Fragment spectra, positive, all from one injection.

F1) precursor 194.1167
x=98.0592 y=3, x=105.0714 y=4, x=106.0752 y=4, x=107.0486 y=46 (C7H7O+ loss of C4H9NO), x=108.0545 y=9, x=130.9303 y=3, x=135.0436 y=100 (C8H7O2+ loss of C3H9N), x=136.0472 y=8, x=154.0738 y=10, x=171.0149 y=3
Call: Tentative composition C11H16NO2+. This scan alone may not settle the call. (p = 0.90). Eluted at 74 s.

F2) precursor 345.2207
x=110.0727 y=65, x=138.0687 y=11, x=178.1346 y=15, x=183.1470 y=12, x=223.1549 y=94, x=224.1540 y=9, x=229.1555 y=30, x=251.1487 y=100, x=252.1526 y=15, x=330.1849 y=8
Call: Likely magnesium adduct ion: MgC13H34N2O5Na+. (p = 0.51). Eluted at 281 s.

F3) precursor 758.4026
x=217.1340 y=13 (C13H17N2O+), x=227.1003 y=40, x=245.1279 y=17 (C14H17N2O2+), x=268.1640 y=12 (C13H22N3O3+), x=344.1801 y=100, x=345.1822 y=28, x=491.2573 y=10, x=588.3051 y=14 (C34H42N3O6+), x=589.3050 y=12, x=758.4097 y=11 (precursor)
Call: C37H56N7O10+; most likely C37H55N7O10 as [M+H]+. No structure assigned. This scan alone may not settle the call. (p = 0.81). Eluted at 283 s.
Candidates for C37H55N7O10 [M+H]+, with the chance of each: CC(NC(=O)C(N)C(C)C)C(=O)N1CCCC1C(=O)NC(Cc1ccccc1)C(=O)N1CCCC1C(=O)NC(CCC(=O)O)C(=O)NC(C(=O)O)C(C)C (in silico): 18%; none of these: 82%

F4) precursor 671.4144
x=120.0811 y=22 (C8H10N+), x=199.1414 y=14, x=217.1341 y=16 (C13H17N2O+), x=245.1292 y=14 (C14H17N2O2+), x=279.1714 y=13 (C18H21N3+•), x=360.2005 y=11, x=376.2186 y=27 (C15H30N5O6+), x=377.2271 y=10, x=473.2767 y=100 (C25H37N4O5+), x=474.2762 y=27
Call: C35H55N6O7+; most likely C35H54N6O7 as [M+H]+. No structure assigned. This scan alone may not settle the call. (p = 0.77). Eluted at 306 s.
Candidates for C35H54N6O7 [M+H]+, with the chance of each: CC(C)CC(NC(=O)C(Cc1ccccc1)NC(=O)C1CCCN1C(=O)C1CCCN1C(=O)C(NC(=O)C(N)C(C)C)C(C)C)C(=O)O: 41%; CCC(C)C(NC(=O)C(Cc1ccccc1)NC(=O)C1CCCN1C(=O)C1CCCN1C(=O)C(NC(=O)C(N)C(C)C)C(C)C)C(=O)O (in silico): 4%; none of these: 55%

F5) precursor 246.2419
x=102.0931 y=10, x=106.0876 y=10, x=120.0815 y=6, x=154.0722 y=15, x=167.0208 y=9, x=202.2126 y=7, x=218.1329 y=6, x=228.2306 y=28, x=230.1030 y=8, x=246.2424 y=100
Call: C14H32NO2+; most likely C14H31NO2 as [M+H]+. No structure assigned. Eluted at 336 s.

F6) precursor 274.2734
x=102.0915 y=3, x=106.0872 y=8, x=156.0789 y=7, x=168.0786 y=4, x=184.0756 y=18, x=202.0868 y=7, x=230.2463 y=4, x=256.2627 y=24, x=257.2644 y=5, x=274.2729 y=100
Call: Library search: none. No formula scored well. Precursor loses H2O to 256.2627. Low-mass fragments fit 102.0915 C5H12NO+. Eluted at 369 s.

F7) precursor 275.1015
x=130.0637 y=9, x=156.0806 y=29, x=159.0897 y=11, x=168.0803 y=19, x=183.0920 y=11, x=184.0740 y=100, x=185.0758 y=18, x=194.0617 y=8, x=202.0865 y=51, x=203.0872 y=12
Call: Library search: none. Candidate ion formulas, none certain: C14H15N2O4+ (62% of fragment height). Top candidate: [M+H]+ of C14H14N2O4. Under C14H15N2O4+: assigned ions: 202.0865 C12H12NO2+, 184.0740 C12H10NO+, 183.0920 C12H11N2+, 168.0803 C12H10N+, 156.0806 C11H10N+, 130.0637 C9H8N+. Eluted at 484 s.

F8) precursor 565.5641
x=176.0656 y=6, x=280.0905 y=6, x=282.2774 y=100 (C18H36NO+), x=283.2816 y=9, x=299.3063 y=11 (C18H39N2O+), x=300.3055 y=6, x=309.3232 y=12, x=310.3086 y=65 (C20H40NO+), x=311.3111 y=14, x=327.3354 y=11 (C20H43N2O+)
Call: [M+H]+ of C36H72N2O2; probably N-[2-(hexadecanoylamino)ethyl]octadecanamide, CCCCCCCCCCCCCCCCCC(=O)NCCNC(=O)CCCCCCCCCCCCCCC or a near isomer. (p = 0.71). Eluted at 528 s.
Candidates for C36H72N2O2 [M+H]+, with the chance of each: N-[2-(hexadecanoylamino)ethyl]octadecanamide, CCCCCCCCCCCCCCCCCC(=O)NCCNC(=O)CCCCCCCCCCCCCCC: 71%; none of these: 29%

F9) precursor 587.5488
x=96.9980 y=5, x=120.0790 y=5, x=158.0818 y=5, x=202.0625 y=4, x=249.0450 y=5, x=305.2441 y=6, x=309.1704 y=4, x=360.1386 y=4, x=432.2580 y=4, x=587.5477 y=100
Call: Tentative composition C36H72N2NaO2+. This ion alone may not settle the call. Eluted at 538 s.

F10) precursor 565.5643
x=281.2933 y=18 (C18H37N2+), x=282.2788 y=100 (C18H36NO+), x=283.2777 y=11, x=299.3052 y=11 (C18H39N2O+), x=309.3287 y=7, x=310.3091 y=64 (C20H40NO+), x=311.2779 y=3, x=311.3133 y=17, x=327.3361 y=17 (C20H43N2O+), x=563.3947 y=4
Call: [M+H]+ of C36H72N2O2; probably N-[2-(hexadecanoylamino)ethyl]octadecanamide, CCCCCCCCCCCCCCCCCC(=O)NCCNC(=O)CCCCCCCCCCCCCCC or a near isomer. Class: Fatty Acyls. (p = 0.73). Eluted at 556 s.
Candidates for C36H72N2O2 [M+H]+, with the chance of each: N-[2-(hexadecanoylamino)ethyl]octadecanamide, CCCCCCCCCCCCCCCCCC(=O)NCCNC(=O)CCCCCCCCCCCCCCC: 73%; none of these: 27%

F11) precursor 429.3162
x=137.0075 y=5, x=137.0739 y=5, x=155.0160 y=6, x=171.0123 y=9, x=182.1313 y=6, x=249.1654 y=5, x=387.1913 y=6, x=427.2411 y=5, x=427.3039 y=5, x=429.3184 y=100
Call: Tentative composition C22H46NaO6+. This ion alone may not settle the call. Eluted at 560 s.

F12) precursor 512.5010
x=256.2625 y=100 (C16H34NO+), x=257.2639 y=9, x=258.2678 y=3, x=274.2730 y=11 (C16H36NO2+), x=283.1268 y=9, x=283.2616 y=91 (C18H35O2+), x=284.2643 y=15, x=285.2678 y=4, x=311.2911 y=5, x=512.5009 y=40 (precursor)
Call: The ion is C32H66NO3+. This scan alone may not settle the call. (p = 0.97). Eluted at 561 s.

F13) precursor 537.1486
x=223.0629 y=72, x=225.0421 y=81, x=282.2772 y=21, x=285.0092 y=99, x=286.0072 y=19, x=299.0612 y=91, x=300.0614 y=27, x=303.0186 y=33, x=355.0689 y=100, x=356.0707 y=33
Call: Reads as siloxane background ion. (p = 0.95). Eluted at 578 s.

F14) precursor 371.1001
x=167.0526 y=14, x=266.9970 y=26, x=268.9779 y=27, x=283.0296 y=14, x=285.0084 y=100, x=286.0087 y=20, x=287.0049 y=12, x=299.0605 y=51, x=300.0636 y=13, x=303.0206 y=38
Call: Reads as siloxane background ion. (p = 0.95). Eluted at 579 s.

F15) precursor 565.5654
x=281.2932 y=11 (C18H37N2+), x=282.2779 y=100 (C18H36NO+), x=283.2801 y=20, x=284.2875 y=6, x=299.3022 y=10, x=309.3243 y=23 (C20H41N2+), x=310.3111 y=81 (C20H40NO+), x=311.3136 y=20, x=327.3372 y=13 (C20H43N2O+), x=328.3341 y=8
Call: [M+H]+ of C36H72N2O2; probably N-[2-(hexadecanoylamino)ethyl]octadecanamide, CCCCCCCCCCCCCCCCCC(=O)NCCNC(=O)CCCCCCCCCCCCCCC or a near isomer. (p = 0.72). Eluted at 581 s.
Candidates for C36H72N2O2 [M+H]+, with the chance of each: N-[2-(hexadecanoylamino)ethyl]octadecanamide, CCCCCCCCCCCCCCCCCC(=O)NCCNC(=O)CCCCCCCCCCCCCCC: 72%; none of these: 28%

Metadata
MS platform: maXis
Study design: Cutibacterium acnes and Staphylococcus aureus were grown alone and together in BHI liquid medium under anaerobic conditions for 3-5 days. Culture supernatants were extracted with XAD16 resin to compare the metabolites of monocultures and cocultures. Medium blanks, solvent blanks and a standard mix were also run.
Run type: blank
Method: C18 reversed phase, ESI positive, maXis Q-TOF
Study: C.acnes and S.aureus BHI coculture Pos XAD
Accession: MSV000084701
